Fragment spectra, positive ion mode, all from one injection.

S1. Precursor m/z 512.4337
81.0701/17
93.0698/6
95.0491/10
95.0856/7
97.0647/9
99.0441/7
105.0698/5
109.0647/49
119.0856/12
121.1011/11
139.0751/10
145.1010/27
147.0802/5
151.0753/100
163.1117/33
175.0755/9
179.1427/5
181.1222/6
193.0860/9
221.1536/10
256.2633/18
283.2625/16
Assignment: Fragments with one fitting formula: 163.1117 C11H15O+, 145.1010 C11H13+, 119.0856 C9H11+, 109.0647 C7H9O+, 105.0698 C8H9+, 99.0441 C5H7O2+, 97.0647 C6H9O+, 95.0856 C7H11+, 95.0491 C6H7O+, 93.0698 C7H9+, 81.0701 C6H9+. tR 500 s.

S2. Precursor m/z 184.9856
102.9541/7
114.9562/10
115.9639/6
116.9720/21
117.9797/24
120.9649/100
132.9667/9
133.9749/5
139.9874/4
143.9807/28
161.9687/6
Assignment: Likely inorganic or metal-containing ion. Estimated probability 0.80. tR 519 s.

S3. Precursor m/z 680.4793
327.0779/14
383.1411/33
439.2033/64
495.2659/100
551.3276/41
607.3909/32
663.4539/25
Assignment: Likely Tris(2,4-di-tert-butylphenyl)phosphate, CC(C)(C)c1ccc(OP(=O)(Oc2ccc(C(C)(C)C)cc2C(C)(C)C)Oc2ccc(C(C)(C)C)cc2C(C)(C)C)c(C(C)(C)C)c1 (C42H63O4P, [M+NH4]+). Likely class: Organic phosphoric acids and derivatives. Estimated probability 0.84. tR 517 s.
Annotated peaks: 327.0779 C18H16O4P+; 383.1411 C22H24O4P+; 439.2033 C26H32O4P+; 495.2659 C30H40O4P+; 551.3276 C34H48O4P+; 607.3909 C38H56O4P+ (C4H11N lost); 663.4539 C42H64O4P+ (NH3 lost)
Ranked candidates for C42H63O4P [M+NH4]+: Tris(2,4-di-tert-butylphenyl)phosphate, CC(C)(C)c1ccc(OP(=O)(Oc2ccc(C(C)(C)C)cc2C(C)(C)C)Oc2ccc(C(C)(C)C)cc2C(C)(C)C)c(C(C)(C)C)c1 0.84; something else 0.16

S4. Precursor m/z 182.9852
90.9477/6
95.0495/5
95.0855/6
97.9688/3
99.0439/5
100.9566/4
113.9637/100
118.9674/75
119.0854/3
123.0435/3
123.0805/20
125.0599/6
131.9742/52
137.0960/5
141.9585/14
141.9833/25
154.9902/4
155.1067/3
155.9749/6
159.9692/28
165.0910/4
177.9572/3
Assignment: Likely inorganic or metal-containing ion. Estimated probability 0.80. tR 477 s.

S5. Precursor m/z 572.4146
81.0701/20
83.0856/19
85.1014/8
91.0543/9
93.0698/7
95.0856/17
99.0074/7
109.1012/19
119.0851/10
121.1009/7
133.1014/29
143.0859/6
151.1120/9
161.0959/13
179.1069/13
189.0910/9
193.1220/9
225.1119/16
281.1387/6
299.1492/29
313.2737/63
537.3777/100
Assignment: Tentative composition C31H58NO8+. tR 466 s.
Annotated peaks: 81.0701 C6H9+; 83.0856 C6H11+; 85.1014 C6H13+; 91.0543 C7H7+; 93.0698 C7H9+; 95.0856 C7H11+; 99.0074 C4H3O3+; 109.1012 C8H13+; 119.0851 C9H11+; 143.0859 C11H11+; 151.1120 C10H15O+; 161.0959 C11H13O+; 179.1069 C11H15O2+; 189.0910 C12H13O2+; 193.1220 C12H17O2+; 225.1119 C12H17O4+; 281.1387 C15H21O5+; 299.1492 C15H23O6+; 313.2737 C19H37O3+; 537.3777 C31H53O7+ (H2O + NH3 lost)

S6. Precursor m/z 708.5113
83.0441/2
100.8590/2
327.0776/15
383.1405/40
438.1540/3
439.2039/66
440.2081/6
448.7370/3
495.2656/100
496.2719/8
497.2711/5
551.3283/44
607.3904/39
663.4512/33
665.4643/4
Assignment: Tentative formulas, best first: C44H71NO4P+ 0.18. tR 517 s.

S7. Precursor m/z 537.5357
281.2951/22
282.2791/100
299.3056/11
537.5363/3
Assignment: [M+H]+ of C34H68N2O2; probably N-[2-(hexadecanoylamino)ethyl]hexadecanamide, CCCCCCCCCCCCCCCC(=O)NCCNC(=O)CCCCCCCCCCCCCCC or a near isomer. Likely class: Fatty Acyls. Estimated probability 0.73. tR 523 s.
Annotated peaks: 281.2951 C18H37N2+; 282.2791 C18H36NO+; 299.3056 C18H39N2O+; 537.5363 precursor
Ranked candidates for C34H68N2O2 [M+H]+: N-[2-(hexadecanoylamino)ethyl]hexadecanamide, CCCCCCCCCCCCCCCC(=O)NCCNC(=O)CCCCCCCCCCCCCCC 0.73; 2-hexyl-N-[2-(2-hexyldecanoylamino)ethyl]decanamide, CCCCCCCCC(CCCCCC)C(=O)NCCNC(=O)C(CCCCCC)CCCCCCCC 0.04; something else 0.23

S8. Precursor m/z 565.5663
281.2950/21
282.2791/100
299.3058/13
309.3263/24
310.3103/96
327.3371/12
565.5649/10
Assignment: [M+H]+ of C36H72N2O2; probably N-[2-(hexadecanoylamino)ethyl]octadecanamide, CCCCCCCCCCCCCCCCCC(=O)NCCNC(=O)CCCCCCCCCCCCCCC or a near isomer. Likely class: Fatty Acyls. Estimated probability 0.73. tR 519 s.
Annotated peaks: 281.2950 C18H37N2+; 282.2791 C18H36NO+; 299.3058 C18H39N2O+; 309.3263 C20H41N2+; 310.3103 C20H40NO+; 327.3371 C20H43N2O+; 565.5649 precursor
Ranked candidates for C36H72N2O2 [M+H]+: N-[2-(hexadecanoylamino)ethyl]octadecanamide, CCCCCCCCCCCCCCCCCC(=O)NCCNC(=O)CCCCCCCCCCCCCCC 0.73; something else 0.27

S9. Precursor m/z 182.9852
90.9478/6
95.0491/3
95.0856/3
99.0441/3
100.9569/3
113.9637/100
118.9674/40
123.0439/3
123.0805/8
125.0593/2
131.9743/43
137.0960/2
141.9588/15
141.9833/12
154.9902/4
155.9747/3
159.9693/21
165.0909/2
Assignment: Likely inorganic or metal-containing ion. Estimated probability 0.80. tR 465 s.

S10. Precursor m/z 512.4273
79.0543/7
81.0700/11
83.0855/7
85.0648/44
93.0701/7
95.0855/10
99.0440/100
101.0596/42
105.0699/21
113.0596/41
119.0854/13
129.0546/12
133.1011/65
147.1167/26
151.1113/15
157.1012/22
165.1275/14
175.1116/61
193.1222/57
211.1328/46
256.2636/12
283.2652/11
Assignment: Fragments with one fitting formula: 165.1275 C11H17O+, 157.1012 C12H13+, 147.1167 C11H15+, 129.0546 C6H9O3+, 119.0854 C9H11+, 113.0596 C6H9O2+, 105.0699 C8H9+, 101.0596 C5H9O2+, 99.0440 C5H7O2+, 95.0855 C7H11+, 93.0701 C7H9+, 85.0648 C5H9O+, 83.0855 C6H11+, 81.0700 C6H9+, 79.0543 C6H7+. tR 516 s.

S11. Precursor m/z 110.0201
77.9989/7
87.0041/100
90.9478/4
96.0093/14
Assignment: Likely magnesium adduct ion: MgC2H4N3O+. Estimated probability 0.92. tR 488 s.

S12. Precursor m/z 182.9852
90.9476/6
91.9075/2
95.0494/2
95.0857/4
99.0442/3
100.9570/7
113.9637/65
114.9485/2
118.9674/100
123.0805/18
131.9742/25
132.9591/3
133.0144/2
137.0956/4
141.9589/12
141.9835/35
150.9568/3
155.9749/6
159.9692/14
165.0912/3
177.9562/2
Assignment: Likely inorganic or metal-containing ion. Estimated probability 0.80. tR 483 s.

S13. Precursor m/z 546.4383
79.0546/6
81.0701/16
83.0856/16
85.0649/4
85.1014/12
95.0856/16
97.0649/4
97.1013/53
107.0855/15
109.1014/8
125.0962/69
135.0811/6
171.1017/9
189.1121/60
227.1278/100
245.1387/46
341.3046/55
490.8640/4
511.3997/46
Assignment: Likely formula C30H56O7 ([M+NH4]+, ion C30H60NO7+). Likely class: Glycerolipids. Estimated probability 0.97. tR 490 s.
Annotated peaks: 79.0546 C6H7+; 81.0701 C6H9+; 83.0856 C6H11+; 85.1014 C6H13+; 95.0856 C7H11+; 97.1013 C7H13+; 107.0855 C8H11+; 109.1014 C8H13+; 171.1017 C9H15O3+; 189.1121 C9H17O4+; 227.1278 C12H19O4+; 245.1387 C12H21O5+; 341.3046 C21H41O3+; 511.3997 C30H55O6+ (H2O + NH3 lost)

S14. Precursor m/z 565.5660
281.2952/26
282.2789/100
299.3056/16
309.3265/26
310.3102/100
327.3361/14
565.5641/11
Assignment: [M+H]+ of C36H72N2O2; probably N-[2-(hexadecanoylamino)ethyl]octadecanamide, CCCCCCCCCCCCCCCCCC(=O)NCCNC(=O)CCCCCCCCCCCCCCC or a near isomer. Likely class: Fatty Acyls. Estimated probability 0.73. tR 524 s.
Annotated peaks: 281.2952 C18H37N2+; 282.2789 C18H36NO+; 299.3056 C18H39N2O+; 309.3265 C20H41N2+; 310.3102 C20H40NO+; 327.3361 C20H43N2O+; 565.5641 precursor
Ranked candidates for C36H72N2O2 [M+H]+: N-[2-(hexadecanoylamino)ethyl]octadecanamide, CCCCCCCCCCCCCCCCCC(=O)NCCNC(=O)CCCCCCCCCCCCCCC 0.73; something else 0.27

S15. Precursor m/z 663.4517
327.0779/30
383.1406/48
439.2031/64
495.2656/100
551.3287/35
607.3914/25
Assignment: Likely Tris(2,4-di-tert-butylphenyl)phosphate, CC(C)(C)c1ccc(OP(=O)(Oc2ccc(C(C)(C)C)cc2C(C)(C)C)Oc2ccc(C(C)(C)C)cc2C(C)(C)C)c(C(C)(C)C)c1 (C42H63O4P, [M+H]+). Likely class: Organic phosphoric acids and derivatives. Estimated probability 0.76. tR 529 s.
Annotated peaks: 327.0779 C18H16O4P+; 383.1406 C22H24O4P+; 439.2031 C26H32O4P+; 495.2656 C30H40O4P+; 551.3287 C34H48O4P+; 607.3914 C38H56O4P+ (C4H8 lost)
Ranked candidates for C42H63O4P [M+H]+: Tris(2,4-di-tert-butylphenyl)phosphate, CC(C)(C)c1ccc(OP(=O)(Oc2ccc(C(C)(C)C)cc2C(C)(C)C)Oc2ccc(C(C)(C)C)cc2C(C)(C)C)c(C(C)(C)C)c1 0.76; tris(3,5-ditert-butylphenyl) phosphate, CC(C)(C)c1cc(OP(=O)(Oc2cc(C(C)(C)C)cc(C(C)(C)C)c2)Oc2cc(C(C)(C)C)cc(C(C)(C)C)c2)cc(C(C)(C)C)c1 0.04; something else 0.20

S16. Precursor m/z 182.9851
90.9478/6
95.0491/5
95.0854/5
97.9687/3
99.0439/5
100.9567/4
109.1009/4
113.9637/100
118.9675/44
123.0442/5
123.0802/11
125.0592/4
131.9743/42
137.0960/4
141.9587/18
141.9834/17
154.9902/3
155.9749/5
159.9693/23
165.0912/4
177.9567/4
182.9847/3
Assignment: Likely inorganic or metal-containing ion. Estimated probability 0.80. tR 471 s.

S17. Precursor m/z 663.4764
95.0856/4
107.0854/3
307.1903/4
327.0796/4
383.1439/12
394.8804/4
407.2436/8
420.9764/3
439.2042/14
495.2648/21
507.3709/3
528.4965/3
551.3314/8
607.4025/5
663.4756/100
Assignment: Fragments with one fitting formula: 107.0854 C8H11+, 95.0856 C7H11+. tR 494 s.

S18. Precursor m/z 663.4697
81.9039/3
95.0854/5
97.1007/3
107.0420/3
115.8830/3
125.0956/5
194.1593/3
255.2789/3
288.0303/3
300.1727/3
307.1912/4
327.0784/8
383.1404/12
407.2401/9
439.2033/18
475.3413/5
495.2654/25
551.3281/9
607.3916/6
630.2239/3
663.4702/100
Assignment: Fragments with one fitting formula: 97.1007 C7H13+, 95.0854 C7H11+. tR 499 s.

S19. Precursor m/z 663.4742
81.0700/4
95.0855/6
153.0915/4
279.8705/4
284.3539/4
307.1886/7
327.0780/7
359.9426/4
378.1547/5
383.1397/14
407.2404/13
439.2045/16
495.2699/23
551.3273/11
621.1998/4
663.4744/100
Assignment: Fragments with one fitting formula: 153.0915 C9H13O2+, 95.0855 C7H11+, 81.0700 C6H9+. tR 494 s.

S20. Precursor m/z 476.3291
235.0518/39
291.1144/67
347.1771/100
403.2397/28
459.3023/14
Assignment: [M+NH4]+ of C28H43O3P; best candidate, uncertain: bis(2,4-ditert-butylphenyl) hydrogen phosphite, CC(C)(C)c1ccc(OP(O)Oc2ccc(C(C)(C)C)cc2C(C)(C)C)c(C(C)(C)C)c1. Likely class: Benzene and substituted derivatives. Estimated probability 0.57. tR 503 s.
Annotated peaks: 235.0518 C12H12O3P+; 291.1144 C16H20O3P+; 347.1771 C20H28O3P+; 403.2397 C24H36O3P+ (C4H11N lost); 459.3023 C28H44O3P+ (NH3 lost)
Ranked candidates for C28H43O3P [M+NH4]+: bis(2,4-ditert-butylphenyl) hydrogen phosphite, CC(C)(C)c1ccc(OP(O)Oc2ccc(C(C)(C)C)cc2C(C)(C)C)c(C(C)(C)C)c1 0.57; something else 0.43

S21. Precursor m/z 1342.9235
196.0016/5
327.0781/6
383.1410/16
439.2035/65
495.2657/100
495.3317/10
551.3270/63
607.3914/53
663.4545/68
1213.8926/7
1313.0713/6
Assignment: Tentative composition C84H130NO8P2+. This ion alone may not settle the call. tR 521 s.

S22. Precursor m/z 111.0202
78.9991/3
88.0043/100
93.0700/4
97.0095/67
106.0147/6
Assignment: Tentative composition C2H8O3P+. This scan alone may not settle the call. Some main peaks are unassigned, so the spectrum may be mixed. tR 530 s.

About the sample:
Species named by the depositors: Homo sapiens
Mass spectrometer: Q Exactive
Material: surface swab
Setting: house
Extract: ethanol
Title: Homechem LCMS data
Tags: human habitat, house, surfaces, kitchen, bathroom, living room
